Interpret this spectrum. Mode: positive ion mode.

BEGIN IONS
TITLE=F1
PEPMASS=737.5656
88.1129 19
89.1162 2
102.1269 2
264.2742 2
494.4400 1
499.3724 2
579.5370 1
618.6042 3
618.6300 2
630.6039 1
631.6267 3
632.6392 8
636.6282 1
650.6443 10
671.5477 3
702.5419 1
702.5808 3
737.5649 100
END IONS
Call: Best ion formula, uncertain: C45H78NaO6+. Another ion of the same compound would help confirm this. RT 8.6 min.

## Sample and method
Species: Mus musculus
Material: liver
Medium: high fat diet for 10 weeks
Method: QTOF positive mode
Genotype: knockout
Project: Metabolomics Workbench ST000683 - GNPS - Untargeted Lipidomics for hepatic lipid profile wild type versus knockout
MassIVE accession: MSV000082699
